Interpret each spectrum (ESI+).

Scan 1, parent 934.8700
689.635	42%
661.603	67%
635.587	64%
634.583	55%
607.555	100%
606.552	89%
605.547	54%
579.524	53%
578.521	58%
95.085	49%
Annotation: Ion formula probably C59H114NO6+. The selected precursor is its M+2 isotope peak. Elutes at 72.2 min.

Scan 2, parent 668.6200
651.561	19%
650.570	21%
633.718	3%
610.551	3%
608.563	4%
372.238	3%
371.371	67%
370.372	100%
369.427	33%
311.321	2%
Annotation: Ion formula probably C41H82NO5+. A better scan would help confirm this. Elutes at 72.0 min.

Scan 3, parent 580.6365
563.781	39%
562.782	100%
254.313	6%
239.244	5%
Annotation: Ion formula probably C39H82NO+. Elutes at 72.2 min.

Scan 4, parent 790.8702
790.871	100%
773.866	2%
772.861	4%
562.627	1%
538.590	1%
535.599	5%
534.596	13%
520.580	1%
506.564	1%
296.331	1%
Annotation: Losses from the precursor: H2O to 772.861. [M+H]+ of C54H111NO; a weak lead is N,N-dioctadecyloctadecan-1-amine oxide, CCCCCCCCCCCCCCCCCC[N+]([O-])(CCCCCCCCCCCCCCCCCC)CCCCCCCCCCCCCCCCCC or something close to it. Elutes at 72.2 min.
Ranked candidates for C54H111NO [M+H]+: 60% N,N-dioctadecyloctadecan-1-amine oxide, CCCCCCCCCCCCCCCCCC[N+]([O-])(CCCCCCCCCCCCCCCCCC)CCCCCCCCCCCCCCCCCC; 40% something else

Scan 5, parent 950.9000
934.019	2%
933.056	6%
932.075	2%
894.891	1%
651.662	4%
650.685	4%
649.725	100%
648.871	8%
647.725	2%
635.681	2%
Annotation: Ion formula probably C60H118NO6+. The selected precursor is its M+2 isotope peak. Elutes at 72.6 min.

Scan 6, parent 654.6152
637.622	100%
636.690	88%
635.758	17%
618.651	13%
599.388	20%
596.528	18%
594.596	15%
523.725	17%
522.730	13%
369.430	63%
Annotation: Losses from the precursor: C2H4O2 to 594.596. Ion formula probably C44H80NO2+. A better scan would help confirm this. Elutes at 72.3 min.

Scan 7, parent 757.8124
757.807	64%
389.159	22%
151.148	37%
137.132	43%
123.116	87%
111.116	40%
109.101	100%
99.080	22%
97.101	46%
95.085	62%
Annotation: Low-mass fragments fit 151.148 C11H19+, 137.132 C10H17+, 123.116 C9H15+, 111.116 C8H15+, 109.101 C8H13+, 97.101 C7H13+, 95.085 C7H11+. Ranked ion formulas (unconfirmed): C53H105O+ (score 0.53, explains 86%). If right, neutral C53H104O, [M+H]+. Elutes at 72.6 min.

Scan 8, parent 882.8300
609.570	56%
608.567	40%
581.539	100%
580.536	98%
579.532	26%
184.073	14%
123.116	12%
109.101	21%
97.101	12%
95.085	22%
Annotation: Low-mass fragments fit 123.116 C9H15+, 109.101 C8H13+, 97.101 C7H13+, 95.085 C7H11+. Elutes at 72.2 min.

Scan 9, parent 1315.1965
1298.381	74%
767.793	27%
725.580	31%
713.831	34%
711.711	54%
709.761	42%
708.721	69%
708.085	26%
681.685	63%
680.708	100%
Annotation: Ion formula probably C90H156NO4+. This ion alone may not settle the call. Some main peaks are unassigned, so the spectrum may be mixed. Elutes at 72.0 min.

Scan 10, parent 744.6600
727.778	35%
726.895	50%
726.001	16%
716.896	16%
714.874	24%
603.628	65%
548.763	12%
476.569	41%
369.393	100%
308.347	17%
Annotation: Ion formula probably C51H86NO2+. Elutes at 72.3 min.

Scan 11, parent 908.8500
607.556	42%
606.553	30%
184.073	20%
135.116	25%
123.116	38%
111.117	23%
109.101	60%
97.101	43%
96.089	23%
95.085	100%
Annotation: Low-mass fragments fit 135.116 C10H15+, 123.116 C9H15+, 111.117 C8H15+, 109.101 C8H13+, 97.101 C7H13+, 95.085 C7H11+. Elutes at 72.3 min.

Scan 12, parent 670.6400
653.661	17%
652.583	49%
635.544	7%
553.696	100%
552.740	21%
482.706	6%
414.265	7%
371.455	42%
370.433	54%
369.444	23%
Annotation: Likely inorganic or metal-containing ion. A better scan would help confirm this. Elutes at 72.6 min.

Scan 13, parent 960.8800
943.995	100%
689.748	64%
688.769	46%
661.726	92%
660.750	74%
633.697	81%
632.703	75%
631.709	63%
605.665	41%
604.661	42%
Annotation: Ion formula probably C61H116NO6+. The selected precursor is its M+2 isotope peak. Elutes at 72.3 min.

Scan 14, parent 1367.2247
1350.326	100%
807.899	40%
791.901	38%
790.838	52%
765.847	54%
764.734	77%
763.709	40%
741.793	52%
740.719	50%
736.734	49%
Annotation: Ion formula probably C94H160NO4+. This ion alone may not settle the call. Some main peaks are unassigned, so the spectrum may be mixed. Elutes at 72.1 min.

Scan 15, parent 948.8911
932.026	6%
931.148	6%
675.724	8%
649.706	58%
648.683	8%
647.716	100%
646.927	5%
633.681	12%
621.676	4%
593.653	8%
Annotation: Ion formula probably C60H118NO6+. A better scan would help confirm this. Elutes at 72.5 min.

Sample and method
Source: Homo sapiens
MS platform: LTQ Orbitrap Velos
Study design: Lipidomics of primary human lung fibroblasts infected with recombinant MERS coronavirus (icMERS-CoV) or mock-infected, sampled over a 0 to 48 h time course. The design aims to capture host lipid responses to infection.
Treatment: mock infection (control)
Time: 36 h
Method: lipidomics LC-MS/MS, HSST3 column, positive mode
Material: primary lung fibroblasts
Dataset: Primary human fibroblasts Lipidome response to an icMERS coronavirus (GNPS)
